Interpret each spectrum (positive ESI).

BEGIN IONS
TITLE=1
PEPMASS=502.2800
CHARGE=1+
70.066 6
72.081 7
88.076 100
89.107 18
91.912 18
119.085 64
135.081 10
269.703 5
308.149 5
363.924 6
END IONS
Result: Tentative formulas, best first: C28H40NO7+ (62% of fragment height). If C28H40NO7+: assigned ions: 308.149 C16H22NO5+, 135.081 C9H11O+, 119.085 C9H11+. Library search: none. It comes off at 334 s.

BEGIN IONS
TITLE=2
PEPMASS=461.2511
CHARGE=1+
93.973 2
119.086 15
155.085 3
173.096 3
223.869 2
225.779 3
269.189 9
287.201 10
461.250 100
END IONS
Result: Ion formula probably C24H38NaO7+. A better scan would help confirm this. Confidence 0.71. It comes off at 330 s.
Annotated peaks: 461.250 precursor; 287.201 C19H27O2+; 173.096 C12H13O+; 155.085 C12H11+; 119.086 C9H11+

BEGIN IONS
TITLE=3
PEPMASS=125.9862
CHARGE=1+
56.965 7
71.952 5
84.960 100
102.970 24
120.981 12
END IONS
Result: Reads as calcium adduct ion (CaC3H4NO2+). Confidence 0.65. It comes off at 337 s.

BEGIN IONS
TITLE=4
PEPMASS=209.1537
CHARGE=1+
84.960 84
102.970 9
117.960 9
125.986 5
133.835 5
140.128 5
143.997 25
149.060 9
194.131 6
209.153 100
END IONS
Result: Ion formula probably C13H21O2+. A better scan would help confirm this. Much of the strong signal is not assigned to this ion. It comes off at 340 s.

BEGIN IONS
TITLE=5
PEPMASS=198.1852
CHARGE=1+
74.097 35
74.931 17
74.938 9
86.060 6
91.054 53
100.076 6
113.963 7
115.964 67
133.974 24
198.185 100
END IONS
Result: Ion formula probably C12H24NO+. A better scan would help confirm this. It comes off at 329 s.

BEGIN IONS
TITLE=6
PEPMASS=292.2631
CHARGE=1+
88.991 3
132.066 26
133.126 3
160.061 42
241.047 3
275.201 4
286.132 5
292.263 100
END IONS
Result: No confident formula. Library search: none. It comes off at 340 s.

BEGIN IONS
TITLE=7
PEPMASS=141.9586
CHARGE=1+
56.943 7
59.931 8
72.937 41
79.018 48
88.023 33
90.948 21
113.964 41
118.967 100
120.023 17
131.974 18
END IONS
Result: Reads as inorganic or metal-containing ion. Confidence 0.80. It comes off at 333 s.

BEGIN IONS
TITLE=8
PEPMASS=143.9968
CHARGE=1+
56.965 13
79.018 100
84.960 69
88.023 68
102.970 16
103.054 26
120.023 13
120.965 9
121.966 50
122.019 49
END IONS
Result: By mass alone: 79.018 C5H3O+. No confident formula. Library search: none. It comes off at 332 s.

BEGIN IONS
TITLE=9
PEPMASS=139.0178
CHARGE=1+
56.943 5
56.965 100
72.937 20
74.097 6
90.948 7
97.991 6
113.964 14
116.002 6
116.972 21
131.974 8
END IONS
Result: Reads as inorganic or metal-containing ion. Confidence 0.80. It comes off at 332 s.

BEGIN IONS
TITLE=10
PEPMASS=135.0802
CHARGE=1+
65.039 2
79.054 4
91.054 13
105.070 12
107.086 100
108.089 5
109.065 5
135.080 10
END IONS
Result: Ion C9H11O+, likely [M+H]+ of C9H10O; structure open. Likely class: Benzene and substituted derivatives. Confidence 0.88. It comes off at 333 s.
Annotated peaks: 135.080 precursor; 109.065 C7H9O+; 107.086 C8H11+; 105.070 C8H9+; 91.054 C7H7+
Chance of each structure for C9H10O [M+H]+: 3,4-Dimethylbenzaldehyde, Cc1ccc(C=O)cc1C (0.15); 2,4-Dimethylbenzaldehyde, Cc1ccc(C=O)c(C)c1 (0.07); 3,5-Dimethylbenzaldehyde, Cc1cc(C)cc(C=O)c1 (0.04); not listed (0.74)

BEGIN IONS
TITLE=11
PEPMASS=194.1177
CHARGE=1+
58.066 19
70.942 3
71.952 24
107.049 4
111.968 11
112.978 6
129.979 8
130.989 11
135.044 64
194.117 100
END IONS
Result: Ion C11H16NO2+, likely [M]+ of C11H16NO2; structure open. Confidence 0.81. It comes off at 343 s.
Annotated peaks: 194.117 precursor; 135.044 C8H7O2+; 107.049 C7H7O+; 58.066 C3H8N+
Chance of each structure for C11H16NO2 [M]+: (4-carboxyphenyl)methyl-trimethylazanium, C[N+](C)(C)Cc1ccc(C(=O)O)cc1 (0.48); (3-carboxyphenyl)methyl-trimethylazanium, C[N+](C)(C)Cc1cccc(C(=O)O)c1 (0.03); not listed (0.49)

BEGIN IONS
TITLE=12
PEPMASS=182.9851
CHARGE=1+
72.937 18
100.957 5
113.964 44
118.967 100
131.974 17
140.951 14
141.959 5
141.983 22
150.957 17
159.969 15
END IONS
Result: Reads as inorganic or metal-containing ion. Confidence 0.80. It comes off at 337 s.

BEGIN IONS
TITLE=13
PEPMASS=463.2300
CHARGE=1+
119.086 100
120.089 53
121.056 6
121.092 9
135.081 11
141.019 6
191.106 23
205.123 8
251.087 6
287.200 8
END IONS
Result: By mass alone: 135.081 C9H11O+, 119.086 C9H11+. No confident formula. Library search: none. It comes off at 335 s.

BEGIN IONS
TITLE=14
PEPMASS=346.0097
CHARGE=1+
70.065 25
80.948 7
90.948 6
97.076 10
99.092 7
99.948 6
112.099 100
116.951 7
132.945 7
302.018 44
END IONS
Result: By mass alone: 99.092 C5H11N2+, 97.076 C5H9N2+, 70.065 C4H8N+. Possible markers: 70.065 (proline immonium). No confident formula. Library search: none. It comes off at 343 s.

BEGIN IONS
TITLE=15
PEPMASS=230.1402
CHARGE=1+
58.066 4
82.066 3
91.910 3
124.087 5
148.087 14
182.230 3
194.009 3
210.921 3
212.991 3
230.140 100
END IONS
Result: Ion formula probably C12H16N5+. Confidence 0.50. It comes off at 338 s.
Annotated peaks: 230.140 precursor; 148.087 C8H10N3+; 124.087 C6H10N3+; 82.066 C5H8N+; 58.066 C3H8N+

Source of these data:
Organism or sample type: Homo sapiens
Mass spectrometer: Q Exactive
Extract: methanol-water (4:1)
Time: Visit2
Sampling clock time: 11:15
Clinical group: sleep deprivation
Material: blood plasma
Method: C18 positive mode Q Exactive
Title: ONR Primary - Human-Plasma
MassIVE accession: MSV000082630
